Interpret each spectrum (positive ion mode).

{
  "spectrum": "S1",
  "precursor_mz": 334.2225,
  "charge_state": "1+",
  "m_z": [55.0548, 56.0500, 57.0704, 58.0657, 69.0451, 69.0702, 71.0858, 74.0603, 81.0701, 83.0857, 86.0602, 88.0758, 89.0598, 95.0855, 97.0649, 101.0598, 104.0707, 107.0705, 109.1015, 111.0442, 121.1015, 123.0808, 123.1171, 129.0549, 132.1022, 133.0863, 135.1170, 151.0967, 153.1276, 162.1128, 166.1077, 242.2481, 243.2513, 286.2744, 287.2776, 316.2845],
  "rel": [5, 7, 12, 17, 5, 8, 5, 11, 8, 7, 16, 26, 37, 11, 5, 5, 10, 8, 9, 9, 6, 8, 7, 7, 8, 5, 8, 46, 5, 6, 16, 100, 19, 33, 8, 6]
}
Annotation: Ion formula C16H32NO6+; adduct and structure open. A better scan would help confirm this. Elutes at 4.3 min.
Fragment ions: m/z 166.1077 C6H16NO4+; m/z 162.1128 C7H16NO3+; m/z 153.1276 C10H17O+; m/z 151.0967 C6H15O4+; m/z 135.1170 C10H15+; m/z 133.0863 C6H13O3+; m/z 129.0549 C6H9O3+; m/z 123.0808 C8H11O+; m/z 111.0442 C6H7O2+; m/z 109.1015 C8H13+; m/z 107.0705 C4H11O3+; m/z 101.0598 C5H9O2+; m/z 97.0649 C6H9O+; m/z 95.0855 C7H11+; m/z 89.0598 C4H9O2+; m/z 83.0857 C6H11+; m/z 81.0701 C6H9+; m/z 71.0858 C5H11+; m/z 69.0702 C5H9+; m/z 57.0704 C4H9+; m/z 55.0548 C4H7+

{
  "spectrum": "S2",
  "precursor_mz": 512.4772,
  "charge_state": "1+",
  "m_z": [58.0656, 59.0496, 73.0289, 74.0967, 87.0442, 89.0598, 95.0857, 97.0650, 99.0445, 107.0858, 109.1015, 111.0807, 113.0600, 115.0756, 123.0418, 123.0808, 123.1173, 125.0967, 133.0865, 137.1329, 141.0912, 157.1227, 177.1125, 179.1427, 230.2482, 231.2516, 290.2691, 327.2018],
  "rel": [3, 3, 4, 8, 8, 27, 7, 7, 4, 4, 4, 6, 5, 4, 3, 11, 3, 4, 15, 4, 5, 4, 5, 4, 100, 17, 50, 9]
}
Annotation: By mass alone: 133.0865 C6H13O3+, 95.0857 C7H11+, 89.0598 C4H9O2+, 87.0442 C4H7O2+, 74.0967 C4H12N+. Commonly read as 133.0865 (polyethylene glycol unit), 89.0598 (polyethylene glycol unit), though other structures fit. Elutes at 4.3 min.

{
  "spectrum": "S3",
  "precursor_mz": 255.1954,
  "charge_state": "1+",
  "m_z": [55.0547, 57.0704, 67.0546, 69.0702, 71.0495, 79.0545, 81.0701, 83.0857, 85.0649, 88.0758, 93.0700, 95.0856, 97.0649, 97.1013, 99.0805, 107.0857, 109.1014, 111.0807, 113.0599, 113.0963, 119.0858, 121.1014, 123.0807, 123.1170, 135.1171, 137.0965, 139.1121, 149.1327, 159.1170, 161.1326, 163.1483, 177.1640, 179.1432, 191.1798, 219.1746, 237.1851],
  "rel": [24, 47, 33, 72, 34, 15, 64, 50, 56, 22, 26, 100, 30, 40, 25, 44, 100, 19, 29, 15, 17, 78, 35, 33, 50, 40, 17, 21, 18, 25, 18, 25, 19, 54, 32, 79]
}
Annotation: C15H27O3+; most likely C15H26O3 as [M+H]+. No structure assigned. Elutes at 4.4 min.
Fragment ions: m/z 237.1851 C15H25O2+ loss of H2O; m/z 219.1746 C15H23O+ loss of 2 H2O; m/z 191.1798 C14H23+ loss of CH2O2 + H2O; m/z 179.1432 C12H19O+ loss of C3H8O2; m/z 177.1640 C13H21+ loss of C2H6O3; m/z 163.1483 C12H19+ loss of C3H8O3; m/z 161.1326 C12H17+ loss of C3H10O3; m/z 159.1170 C12H15+ loss of C3H12O3; m/z 149.1327 C11H17+; m/z 139.1121 C9H15O+; m/z 137.0965 C9H13O+; m/z 135.1171 C10H15+; m/z 123.0807 C8H11O+; m/z 119.0858 C9H11+; m/z 113.0963 C7H13O+; m/z 113.0599 C6H9O2+; m/z 111.0807 C7H11O+; m/z 109.1014 C8H13+; m/z 107.0857 C8H11+; m/z 99.0805 C6H11O+; m/z 97.1013 C7H13+; m/z 97.0649 C6H9O+; m/z 95.0856 C7H11+; m/z 93.0700 C7H9+; m/z 85.0649 C5H9O+; m/z 83.0857 C6H11+; m/z 81.0701 C6H9+; m/z 79.0545 C6H7+; m/z 71.0495 C4H7O+; m/z 69.0702 C5H9+; m/z 67.0546 C5H7+; m/z 57.0704 C4H9+; m/z 55.0547 C4H7+

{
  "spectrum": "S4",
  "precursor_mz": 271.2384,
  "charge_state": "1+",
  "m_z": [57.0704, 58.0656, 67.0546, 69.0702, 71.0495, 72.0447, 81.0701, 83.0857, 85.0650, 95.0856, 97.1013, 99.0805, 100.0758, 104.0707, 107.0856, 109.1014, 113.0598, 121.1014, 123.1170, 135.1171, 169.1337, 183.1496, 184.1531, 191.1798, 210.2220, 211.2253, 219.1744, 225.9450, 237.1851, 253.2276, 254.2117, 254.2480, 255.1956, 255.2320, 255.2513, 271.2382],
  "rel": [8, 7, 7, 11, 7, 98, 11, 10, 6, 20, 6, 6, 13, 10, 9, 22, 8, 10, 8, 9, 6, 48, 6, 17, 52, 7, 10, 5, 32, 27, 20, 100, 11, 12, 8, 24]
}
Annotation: C15H31N2O2+; most likely C15H30N2O2 as [M+H]+. No structure assigned. Elutes at 4.4 min.
Fragment ions: m/z 271.2382 C15H31N2O2+ (precursor); m/z 254.2117 C15H28NO2+ loss of NH3; m/z 253.2276 C15H29N2O+ loss of H2O; m/z 210.2220 C14H28N+ loss of CH3NO2; m/z 191.1798 C14H23+ loss of CH8N2O2; m/z 183.1496 C10H19N2O+ loss of C5H12O; m/z 169.1337 C9H17N2O+; m/z 135.1171 C10H15+; m/z 113.0598 C6H9O2+; m/z 109.1014 C8H13+; m/z 107.0856 C8H11+; m/z 104.0707 C4H10NO2+; m/z 100.0758 C5H10NO+; m/z 99.0805 C6H11O+; m/z 97.1013 C7H13+; m/z 95.0856 C7H11+; m/z 85.0650 C5H9O+; m/z 83.0857 C6H11+; m/z 81.0701 C6H9+; m/z 72.0447 C3H6NO+; m/z 71.0495 C4H7O+; m/z 69.0702 C5H9+; m/z 67.0546 C5H7+; m/z 58.0656 C3H8N+; m/z 57.0704 C4H9+

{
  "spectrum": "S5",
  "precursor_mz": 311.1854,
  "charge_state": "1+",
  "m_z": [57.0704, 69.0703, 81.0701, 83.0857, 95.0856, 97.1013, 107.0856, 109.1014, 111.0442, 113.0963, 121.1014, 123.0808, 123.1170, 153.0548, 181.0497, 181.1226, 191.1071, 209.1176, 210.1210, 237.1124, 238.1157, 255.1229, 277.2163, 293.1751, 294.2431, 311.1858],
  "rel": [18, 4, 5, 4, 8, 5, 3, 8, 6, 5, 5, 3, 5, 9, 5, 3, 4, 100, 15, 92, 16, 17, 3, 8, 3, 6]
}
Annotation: C17H27O5+; most likely C17H26O5 as [M+H]+. No structure assigned. Elutes at 4.5 min.
Fragment ions: m/z 311.1858 C17H27O5+ (precursor); m/z 293.1751 C17H25O4+ loss of H2O; m/z 255.1229 C13H19O5+ loss of C4H8; m/z 237.1124 C13H17O4+ loss of C4H10O; m/z 209.1176 C12H17O3+; m/z 181.0497 C9H9O4+; m/z 153.0548 C8H9O3+; m/z 113.0963 C7H13O+; m/z 111.0442 C6H7O2+; m/z 109.1014 C8H13+; m/z 97.1013 C7H13+; m/z 95.0856 C7H11+; m/z 81.0701 C6H9+; m/z 69.0703 C5H9+; m/z 57.0704 C4H9+

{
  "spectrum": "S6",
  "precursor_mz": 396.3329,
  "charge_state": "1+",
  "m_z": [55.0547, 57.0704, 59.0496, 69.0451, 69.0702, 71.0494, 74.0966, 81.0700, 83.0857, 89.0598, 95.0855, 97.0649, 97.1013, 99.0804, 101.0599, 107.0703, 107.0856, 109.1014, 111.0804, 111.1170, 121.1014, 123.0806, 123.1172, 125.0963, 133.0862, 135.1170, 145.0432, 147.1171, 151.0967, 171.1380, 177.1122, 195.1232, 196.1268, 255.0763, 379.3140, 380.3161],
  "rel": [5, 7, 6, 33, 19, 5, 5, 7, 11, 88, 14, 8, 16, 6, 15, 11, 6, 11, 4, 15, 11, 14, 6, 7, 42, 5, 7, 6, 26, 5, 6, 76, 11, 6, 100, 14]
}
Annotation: C20H46NO6+; most likely C20H42O6 as [M+NH4]+. No structure assigned. Elutes at 4.5 min.
Possible structures for C20H42O6 [M+NH4]+ (probability): OCCCCCCCCCCCCOCCOCCOCCOCCO (0.11); CCCCCCCCCCCC(O)OCCOCCOCCOCCO (in silico) (0.03); something else (0.86)
Fragment ions: m/z 195.1232 C8H19O5+; m/z 177.1122 C8H17O4+; m/z 171.1380 C10H19O2+; m/z 151.0967 C6H15O4+; m/z 147.1171 C11H15+; m/z 135.1170 C10H15+; m/z 133.0862 C6H13O3+; m/z 125.0963 C8H13O+; m/z 123.0806 C8H11O+; m/z 111.1170 C8H15+; m/z 111.0804 C7H11O+; m/z 109.1014 C8H13+; m/z 107.0856 C8H11+; m/z 107.0703 C4H11O3+; m/z 101.0599 C5H9O2+; m/z 99.0804 C6H11O+; m/z 97.1013 C7H13+; m/z 97.0649 C6H9O+; m/z 95.0855 C7H11+; m/z 89.0598 C4H9O2+; m/z 83.0857 C6H11+; m/z 81.0700 C6H9+; m/z 69.0702 C5H9+; m/z 59.0496 C3H7O+; m/z 57.0704 C4H9+; m/z 55.0547 C4H7+

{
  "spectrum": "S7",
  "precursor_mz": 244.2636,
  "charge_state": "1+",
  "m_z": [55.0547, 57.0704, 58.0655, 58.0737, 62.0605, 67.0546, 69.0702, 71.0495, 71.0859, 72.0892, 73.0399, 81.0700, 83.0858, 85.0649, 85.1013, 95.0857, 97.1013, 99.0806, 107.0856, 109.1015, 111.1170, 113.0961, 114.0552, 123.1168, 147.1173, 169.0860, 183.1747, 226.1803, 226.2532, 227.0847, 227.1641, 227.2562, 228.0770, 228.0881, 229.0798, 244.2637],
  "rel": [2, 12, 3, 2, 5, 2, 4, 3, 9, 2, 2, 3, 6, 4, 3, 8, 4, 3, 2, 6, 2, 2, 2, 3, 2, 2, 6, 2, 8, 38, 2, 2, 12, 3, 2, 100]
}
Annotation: Best ion formula, uncertain: C15H34NO+. Elutes at 4.5 min.
Fragment ions: m/z 244.2637 C15H34NO+ (precursor); m/z 226.2532 C15H32N+ loss of H2O; m/z 113.0961 C7H13O+; m/z 111.1170 C8H15+; m/z 109.1015 C8H13+; m/z 99.0806 C6H11O+; m/z 97.1013 C7H13+; m/z 95.0857 C7H11+; m/z 85.1013 C6H13+; m/z 85.0649 C5H9O+; m/z 83.0858 C6H11+; m/z 81.0700 C6H9+; m/z 71.0859 C5H11+; m/z 71.0495 C4H7O+; m/z 69.0702 C5H9+; m/z 67.0546 C5H7+; m/z 57.0704 C4H9+; m/z 55.0547 C4H7+

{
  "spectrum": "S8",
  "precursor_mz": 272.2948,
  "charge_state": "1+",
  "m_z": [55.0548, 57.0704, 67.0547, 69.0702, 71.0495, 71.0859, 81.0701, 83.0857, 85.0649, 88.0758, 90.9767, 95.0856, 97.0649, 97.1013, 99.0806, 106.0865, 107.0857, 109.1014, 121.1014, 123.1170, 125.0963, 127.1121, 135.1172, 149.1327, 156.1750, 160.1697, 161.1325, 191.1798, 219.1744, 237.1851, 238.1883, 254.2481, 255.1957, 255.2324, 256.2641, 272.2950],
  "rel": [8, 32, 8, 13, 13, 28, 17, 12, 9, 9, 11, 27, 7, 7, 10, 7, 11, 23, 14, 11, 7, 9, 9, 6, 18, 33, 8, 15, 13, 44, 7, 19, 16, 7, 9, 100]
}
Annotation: By mass alone: 160.1697 C9H22NO+, 156.1750 C10H22N+, 88.0758 C4H10NO+, 71.0859 C5H11+, 69.0702 C5H9+, 67.0547 C5H7+, 57.0704 C4H9+, 55.0548 C4H7+. Elutes at 4.6 min.

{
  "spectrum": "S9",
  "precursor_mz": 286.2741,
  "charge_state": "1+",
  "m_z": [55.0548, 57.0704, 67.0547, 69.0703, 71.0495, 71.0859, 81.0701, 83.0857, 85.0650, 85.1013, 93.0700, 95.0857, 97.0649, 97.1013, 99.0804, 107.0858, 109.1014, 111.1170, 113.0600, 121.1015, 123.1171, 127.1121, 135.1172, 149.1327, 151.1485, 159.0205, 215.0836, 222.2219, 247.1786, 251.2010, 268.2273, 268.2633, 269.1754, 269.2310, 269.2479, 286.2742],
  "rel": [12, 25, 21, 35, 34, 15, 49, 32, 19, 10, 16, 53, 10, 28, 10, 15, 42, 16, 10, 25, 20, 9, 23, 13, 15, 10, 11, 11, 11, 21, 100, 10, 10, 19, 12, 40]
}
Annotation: Ion formula C17H36NO2+; adduct and structure open. Elutes at 4.6 min.
Fragment ions: m/z 286.2742 C17H36NO2+ (precursor); m/z 269.2479 C17H33O2+ loss of NH3; m/z 268.2633 C17H34NO+ loss of H2O; m/z 222.2219 C15H28N+ loss of C2H8O2; m/z 151.1485 C11H19+; m/z 149.1327 C11H17+; m/z 135.1172 C10H15+; m/z 127.1121 C8H15O+; m/z 113.0600 C6H9O2+; m/z 111.1170 C8H15+; m/z 109.1014 C8H13+; m/z 107.0858 C8H11+; m/z 99.0804 C6H11O+; m/z 97.1013 C7H13+; m/z 97.0649 C6H9O+; m/z 95.0857 C7H11+; m/z 93.0700 C7H9+; m/z 85.1013 C6H13+; m/z 85.0650 C5H9O+; m/z 83.0857 C6H11+; m/z 81.0701 C6H9+; m/z 71.0859 C5H11+; m/z 71.0495 C4H7O+; m/z 69.0703 C5H9+; m/z 67.0547 C5H7+; m/z 57.0704 C4H9+; m/z 55.0548 C4H7+

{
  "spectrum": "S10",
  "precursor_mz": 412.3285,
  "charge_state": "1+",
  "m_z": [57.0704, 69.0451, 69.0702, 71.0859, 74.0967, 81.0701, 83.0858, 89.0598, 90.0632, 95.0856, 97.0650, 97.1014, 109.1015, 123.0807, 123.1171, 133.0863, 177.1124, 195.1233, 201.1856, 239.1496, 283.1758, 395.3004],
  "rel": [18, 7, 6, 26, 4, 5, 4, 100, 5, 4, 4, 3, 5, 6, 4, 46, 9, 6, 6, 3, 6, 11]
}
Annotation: C20H46NO7+; most likely C20H42O7 as [M+NH4]+. No structure assigned. A better scan would help confirm this. Elutes at 4.8 min.
Possible structures for C20H42O7 [M+NH4]+ (probability): CCCCCCCCOCCOCCOCCOCCOCCOCCO (0.30); CCCCC(CC)COCCOCCOCCOCCOCCOCCO (0.03); something else (0.67)
Fragment ions: m/z 395.3004 C20H43O7+ loss of NH3; m/z 283.1758 C12H27O7+; m/z 201.1856 C12H25O2+; m/z 195.1233 C8H19O5+; m/z 177.1124 C8H17O4+; m/z 133.0863 C6H13O3+; m/z 123.0807 C8H11O+; m/z 109.1015 C8H13+; m/z 95.0856 C7H11+; m/z 89.0598 C4H9O2+; m/z 81.0701 C6H9+; m/z 71.0859 C5H11+; m/z 69.0702 C5H9+; m/z 57.0704 C4H9+

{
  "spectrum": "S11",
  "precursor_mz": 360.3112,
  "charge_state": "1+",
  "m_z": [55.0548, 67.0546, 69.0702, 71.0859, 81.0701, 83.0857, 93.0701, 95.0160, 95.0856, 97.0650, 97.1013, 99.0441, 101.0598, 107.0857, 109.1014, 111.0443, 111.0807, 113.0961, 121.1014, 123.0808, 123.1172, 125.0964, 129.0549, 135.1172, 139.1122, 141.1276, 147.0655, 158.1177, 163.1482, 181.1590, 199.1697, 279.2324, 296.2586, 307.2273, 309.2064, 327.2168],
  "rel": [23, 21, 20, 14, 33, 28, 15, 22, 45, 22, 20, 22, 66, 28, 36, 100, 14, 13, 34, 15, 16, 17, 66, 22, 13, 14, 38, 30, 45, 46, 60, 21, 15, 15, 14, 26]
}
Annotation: Ranked ion formulas (unconfirmed): C20H42NO4+ (92% of fragment height). Assuming C20H42NO4+: main product ions: 296.2586 C18H34NO2+, 279.2324 C18H31O2+, 199.1697 C12H23O2+, 181.1590 C12H21O+, 163.1482 C12H19+, 158.1177 C8H16NO2+, 147.0655 C6H11O4+, 141.1276 C9H17O+, 139.1122 C9H15O+, 135.1172 C10H15+, 129.0549 C6H9O3+, 125.0964 C8H13O+, 123.0808 C8H11O+, 113.0961 C7H13O+, 111.0807 C7H11O+, 111.0443 C6H7O2+, 109.1014 C8H13+, 107.0857 C8H11+, 101.0598 C5H9O2+, 99.0441 C5H7O2+, 97.1013 C7H13+, 97.0650 C6H9O+, 95.0856 C7H11+, 93.0701 C7H9+, 83.0857 C6H11+, 81.0701 C6H9+, 71.0859 C5H11+, 69.0702 C5H9+, 67.0546 C5H7+, 55.0548 C4H7+. Elutes at 4.8 min.

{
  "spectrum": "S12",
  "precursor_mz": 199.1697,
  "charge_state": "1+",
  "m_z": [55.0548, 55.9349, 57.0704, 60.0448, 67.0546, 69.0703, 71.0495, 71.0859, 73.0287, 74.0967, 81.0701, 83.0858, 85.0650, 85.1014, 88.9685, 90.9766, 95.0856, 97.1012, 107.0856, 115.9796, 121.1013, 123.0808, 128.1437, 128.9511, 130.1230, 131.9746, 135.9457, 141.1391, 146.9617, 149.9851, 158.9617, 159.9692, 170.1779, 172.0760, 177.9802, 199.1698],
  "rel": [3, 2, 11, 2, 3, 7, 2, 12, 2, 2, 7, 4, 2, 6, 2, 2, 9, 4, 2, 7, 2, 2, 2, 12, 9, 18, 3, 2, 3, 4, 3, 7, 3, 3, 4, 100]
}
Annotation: C12H23O2+; most likely C12H22O2 as [M+H]+. No structure assigned. Elutes at 4.9 min.

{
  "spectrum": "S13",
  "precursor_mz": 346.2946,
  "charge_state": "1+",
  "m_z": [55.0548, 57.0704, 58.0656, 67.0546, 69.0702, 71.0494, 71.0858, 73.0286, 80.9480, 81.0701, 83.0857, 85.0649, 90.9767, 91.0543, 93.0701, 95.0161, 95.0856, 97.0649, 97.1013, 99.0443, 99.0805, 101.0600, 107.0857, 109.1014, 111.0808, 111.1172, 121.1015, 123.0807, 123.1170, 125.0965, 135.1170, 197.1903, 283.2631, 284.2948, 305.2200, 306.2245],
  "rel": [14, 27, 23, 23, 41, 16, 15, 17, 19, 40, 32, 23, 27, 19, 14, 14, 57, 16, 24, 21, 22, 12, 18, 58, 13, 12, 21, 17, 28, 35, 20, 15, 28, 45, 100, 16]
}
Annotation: Ion formula C19H40NO4+; adduct and structure open. Elutes at 4.9 min.
Fragment ions: m/z 284.2948 C18H38NO+ loss of CH2O3; m/z 283.2631 C18H35O2+ loss of CH5NO2; m/z 197.1903 C13H25O+; m/z 135.1170 C10H15+; m/z 125.0965 C8H13O+; m/z 123.0807 C8H11O+; m/z 111.1172 C8H15+; m/z 111.0808 C7H11O+; m/z 109.1014 C8H13+; m/z 107.0857 C8H11+; m/z 101.0600 C5H9O2+; m/z 99.0805 C6H11O+; m/z 99.0443 C5H7O2+; m/z 97.1013 C7H13+; m/z 97.0649 C6H9O+; m/z 95.0856 C7H11+; m/z 93.0701 C7H9+; m/z 91.0543 C7H7+; m/z 85.0649 C5H9O+; m/z 83.0857 C6H11+; m/z 81.0701 C6H9+; m/z 73.0286 C3H5O2+; m/z 71.0858 C5H11+; m/z 71.0494 C4H7O+; m/z 69.0702 C5H9+; m/z 67.0546 C5H7+; m/z 57.0704 C4H9+; m/z 55.0548 C4H7+

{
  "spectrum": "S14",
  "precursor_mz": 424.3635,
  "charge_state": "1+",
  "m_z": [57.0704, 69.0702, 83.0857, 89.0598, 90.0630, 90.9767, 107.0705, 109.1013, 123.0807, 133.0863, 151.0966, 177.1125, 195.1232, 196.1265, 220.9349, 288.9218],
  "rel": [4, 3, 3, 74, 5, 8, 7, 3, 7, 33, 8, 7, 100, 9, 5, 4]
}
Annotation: C22H50NO6+; most likely C22H46O6 as [M+NH4]+. No structure assigned. Elutes at 4.9 min.
Possible structures for C22H46O6 [M+NH4]+ (probability): CCCCCCCCCCCCC(O)COCCOCCOCCOCCO (0.30); OCCCCCCCCCCCCCCOCCOCCOCCOCCO (in silico) (0.04); something else (0.66)
Fragment ions: m/z 195.1232 C8H19O5+; m/z 151.0966 C6H15O4+; m/z 123.0807 C8H11O+; m/z 107.0705 C4H11O3+

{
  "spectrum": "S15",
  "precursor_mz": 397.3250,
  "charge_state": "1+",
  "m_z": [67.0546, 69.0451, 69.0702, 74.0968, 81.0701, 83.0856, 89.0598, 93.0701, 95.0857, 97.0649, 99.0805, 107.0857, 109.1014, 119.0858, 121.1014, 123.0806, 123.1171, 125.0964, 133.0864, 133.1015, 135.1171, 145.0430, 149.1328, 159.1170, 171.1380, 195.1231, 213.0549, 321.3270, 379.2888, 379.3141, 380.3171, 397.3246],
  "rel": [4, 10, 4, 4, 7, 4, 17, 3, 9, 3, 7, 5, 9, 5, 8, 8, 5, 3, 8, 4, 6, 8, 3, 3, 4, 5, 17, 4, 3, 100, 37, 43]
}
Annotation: Precursor loses H2O to 379.3141. By mass alone: 135.1171 C10H15+, 119.0858 C9H11+, 109.1014 C8H13+, 95.0857 C7H11+, 89.0598 C4H9O2+, 81.0701 C6H9+, 69.0451 C3H5N2+. Commonly read as 89.0598 (polyethylene glycol unit), though other structures fit. Elutes at 4.9 min.

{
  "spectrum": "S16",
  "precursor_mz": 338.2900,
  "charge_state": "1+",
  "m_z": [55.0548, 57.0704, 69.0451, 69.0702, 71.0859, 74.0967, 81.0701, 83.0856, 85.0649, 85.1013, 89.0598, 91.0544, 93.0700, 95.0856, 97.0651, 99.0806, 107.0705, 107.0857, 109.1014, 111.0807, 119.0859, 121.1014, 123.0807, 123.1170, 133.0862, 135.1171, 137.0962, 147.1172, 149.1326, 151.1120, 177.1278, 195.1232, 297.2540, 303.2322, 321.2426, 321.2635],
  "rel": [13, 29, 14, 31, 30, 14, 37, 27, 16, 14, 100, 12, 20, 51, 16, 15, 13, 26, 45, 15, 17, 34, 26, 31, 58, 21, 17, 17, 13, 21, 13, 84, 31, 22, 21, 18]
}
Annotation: Precursor loses NH3 to 321.2635. By mass alone: 135.1171 C10H15+, 119.0859 C9H11+, 109.1014 C8H13+, 107.0857 C8H11+, 107.0705 C4H11O3+, 95.0856 C7H11+, 93.0700 C7H9+, 91.0544 C7H7+, 89.0598 C4H9O2+, 85.1013 C6H13+, 83.0856 C6H11+, 81.0701 C6H9+, 74.0967 C4H12N+, 71.0859 C5H11+, 69.0702 C5H9+, 69.0451 C3H5N2+, 57.0704 C4H9+, 55.0548 C4H7+. Commonly read as 89.0598 (polyethylene glycol unit), though other structures fit. Elutes at 5.0 min.

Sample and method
Acquired on: Q Exactive
Run type: blank
Project: U19 T1000 Serum Untargeted Metabolomics
Keywords: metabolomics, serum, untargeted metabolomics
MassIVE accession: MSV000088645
